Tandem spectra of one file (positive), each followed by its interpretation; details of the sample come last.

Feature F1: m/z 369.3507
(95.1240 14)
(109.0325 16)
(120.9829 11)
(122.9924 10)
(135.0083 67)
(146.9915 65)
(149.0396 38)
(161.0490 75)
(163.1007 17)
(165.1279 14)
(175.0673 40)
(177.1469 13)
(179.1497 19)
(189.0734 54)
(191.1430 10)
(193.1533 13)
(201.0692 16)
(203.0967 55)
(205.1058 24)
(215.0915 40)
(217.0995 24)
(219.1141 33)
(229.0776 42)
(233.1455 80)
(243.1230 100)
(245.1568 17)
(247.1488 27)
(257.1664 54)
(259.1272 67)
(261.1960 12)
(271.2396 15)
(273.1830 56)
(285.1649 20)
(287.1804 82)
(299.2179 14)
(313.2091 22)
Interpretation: Ion formula C27H45+; adduct and structure open. This scan alone may not settle the call. Some main peaks are unassigned, so the spectrum may be mixed. It comes off at 28.8 min.

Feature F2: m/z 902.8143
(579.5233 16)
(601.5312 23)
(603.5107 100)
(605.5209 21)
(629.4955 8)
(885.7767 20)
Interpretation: Ion formula C57H108NO6+; adduct and structure open. This scan alone may not settle the call. Some main peaks are unassigned, so the spectrum may be mixed. It comes off at 28.4 min.

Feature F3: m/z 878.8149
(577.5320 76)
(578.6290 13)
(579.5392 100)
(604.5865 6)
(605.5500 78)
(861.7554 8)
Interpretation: Ion formula C55H108NO6+; adduct and structure open. This scan alone may not settle the call. It comes off at 28.8 min.

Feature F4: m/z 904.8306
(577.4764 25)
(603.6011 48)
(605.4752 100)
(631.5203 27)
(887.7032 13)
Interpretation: Best ion formula, uncertain: C57H110NO6+. This scan alone may not settle the call. Some main peaks are unassigned, so the spectrum may be mixed. It comes off at 28.5 min.

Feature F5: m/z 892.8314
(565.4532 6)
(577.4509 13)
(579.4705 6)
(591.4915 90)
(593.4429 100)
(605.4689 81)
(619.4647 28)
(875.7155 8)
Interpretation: Ion formula C56H110NO6+; adduct and structure open. This scan alone may not settle the call. Some main peaks are unassigned, so the spectrum may be mixed. It comes off at 28.8 min.

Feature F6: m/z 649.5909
(95.0853 13) C7H11+
(107.0856 5) C8H11+
(109.1011 10) C8H13+
(111.1168 4) C8H15+
(121.1013 7) C9H13+
(123.1169 7) C9H15+
(135.1171 8) C10H15+
(137.1326 5) C10H17+
(147.1170 5) C11H15+
(149.1326 8) C11H17+
(151.1483 4) C11H19+
(163.1483 6) C12H19+
(175.1483 4) C13H19+
(177.1640 4) C13H21+
(189.1642 5) C14H21+
(205.1955 5) C15H25+
(219.2113 4) C16H27+
(301.2893 7) C22H37+
(307.2635 4) C20H35O2+
(313.2891 6) C23H37+
(319.2632 13) C21H35O2+
(321.2792 9) C21H37O2+
(327.3051 5) C24H39+
(329.3206 5) C24H41+
(333.2791 13) C22H37O2+
(335.2946 5) C22H39O2+
(341.3202 6) C25H41+
(347.2948 8) C23H39O2+
(361.3107 15) C24H41O2+
(373.3105 15) C25H41O2+
(375.3264 5) C25H43O2+
(387.3260 9) C26H43O2+
(401.3418 4) C27H45O2+
(415.3574 4) C28H47O2+
(441.3731 10) C30H49O2+
(649.5927 100) precursor
Interpretation: Best ion formula, uncertain: C45H77O2+. It comes off at 28.4 min.

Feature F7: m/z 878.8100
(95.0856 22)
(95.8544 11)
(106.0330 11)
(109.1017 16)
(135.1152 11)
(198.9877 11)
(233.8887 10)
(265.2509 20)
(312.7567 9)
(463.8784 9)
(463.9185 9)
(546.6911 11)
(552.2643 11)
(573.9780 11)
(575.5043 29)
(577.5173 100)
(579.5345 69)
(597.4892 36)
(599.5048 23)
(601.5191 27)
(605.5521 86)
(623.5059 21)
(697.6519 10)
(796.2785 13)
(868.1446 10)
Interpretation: Best ion formula, uncertain: C55H106NO6+. It comes off at 28.5 min.

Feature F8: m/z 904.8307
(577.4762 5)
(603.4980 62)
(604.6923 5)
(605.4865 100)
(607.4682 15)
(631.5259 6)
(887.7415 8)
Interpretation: Best ion formula, uncertain: C57H110NO6+. Some main peaks are unassigned, so the spectrum may be mixed. It comes off at 28.8 min.

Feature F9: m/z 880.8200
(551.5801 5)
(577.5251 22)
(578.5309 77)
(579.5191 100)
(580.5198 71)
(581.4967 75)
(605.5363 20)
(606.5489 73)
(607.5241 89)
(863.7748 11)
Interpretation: Best ion formula, uncertain: C55H108NO6+. What was isolated is the M+2 isotope of that ion. It comes off at 28.7 min.

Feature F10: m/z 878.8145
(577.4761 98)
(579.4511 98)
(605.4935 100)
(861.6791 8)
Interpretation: Ion formula C55H108NO6+; adduct and structure open. This scan alone may not settle the call. Some main peaks are unassigned, so the spectrum may be mixed. It comes off at 28.6 min.

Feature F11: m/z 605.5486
(135.0055 11)
(137.0394 6)
(149.0624 9)
(151.0891 8)
(163.1005 5)
(165.0780 5)
(247.1839 29)
(249.2274 8)
(265.2166 100) C17H29O2+
(266.2390 12)
(267.2169 32)
(293.3604 4)
(321.2756 19)
(339.2487 4)
(341.3040 26) C21H41O3+
(531.5671 14)
Interpretation: Best ion formula, uncertain: C39H73O4+. It comes off at 28.6 min.

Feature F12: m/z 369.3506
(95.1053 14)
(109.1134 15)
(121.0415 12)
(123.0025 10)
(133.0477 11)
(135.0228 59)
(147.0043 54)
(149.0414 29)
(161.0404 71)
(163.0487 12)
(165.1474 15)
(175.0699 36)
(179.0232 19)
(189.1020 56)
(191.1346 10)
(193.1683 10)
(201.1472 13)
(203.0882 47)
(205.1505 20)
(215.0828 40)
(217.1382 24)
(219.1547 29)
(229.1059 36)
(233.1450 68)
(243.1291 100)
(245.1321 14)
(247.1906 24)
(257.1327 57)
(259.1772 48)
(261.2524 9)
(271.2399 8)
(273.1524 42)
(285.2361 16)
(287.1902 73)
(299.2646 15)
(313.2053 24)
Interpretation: Ion formula C27H45+; adduct and structure open. This scan alone may not settle the call. Some main peaks are unassigned, so the spectrum may be mixed. It comes off at 28.7 min.

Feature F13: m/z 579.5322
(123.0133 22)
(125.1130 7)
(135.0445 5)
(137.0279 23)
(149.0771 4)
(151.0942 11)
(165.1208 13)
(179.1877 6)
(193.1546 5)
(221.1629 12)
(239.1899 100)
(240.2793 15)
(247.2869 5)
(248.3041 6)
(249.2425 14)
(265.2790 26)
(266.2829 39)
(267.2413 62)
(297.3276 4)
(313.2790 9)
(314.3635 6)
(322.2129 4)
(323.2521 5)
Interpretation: Ion formula C37H71O4+; adduct and structure open. This scan alone may not settle the call. Some main peaks are unassigned, so the spectrum may be mixed. It comes off at 28.6 min.

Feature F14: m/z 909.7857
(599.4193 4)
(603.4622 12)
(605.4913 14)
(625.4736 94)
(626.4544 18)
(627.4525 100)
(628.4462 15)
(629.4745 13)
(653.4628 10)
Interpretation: Ion formula C57H106NaO6+; adduct and structure open. This scan alone may not settle the call. Some main peaks are unassigned, so the spectrum may be mixed. It comes off at 28.7 min.

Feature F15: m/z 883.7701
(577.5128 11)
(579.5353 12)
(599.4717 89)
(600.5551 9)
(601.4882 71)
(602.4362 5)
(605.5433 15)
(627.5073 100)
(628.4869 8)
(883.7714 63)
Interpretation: Ion formula C55H104NaO6+; adduct and structure open. This scan alone may not settle the call. Some main peaks are unassigned, so the spectrum may be mixed. It comes off at 28.6 min.

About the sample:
MS platform: LTQ Velos ETD
Method: LC-MS/MS lipidomics positive mode
Run type: pooled QC
Title: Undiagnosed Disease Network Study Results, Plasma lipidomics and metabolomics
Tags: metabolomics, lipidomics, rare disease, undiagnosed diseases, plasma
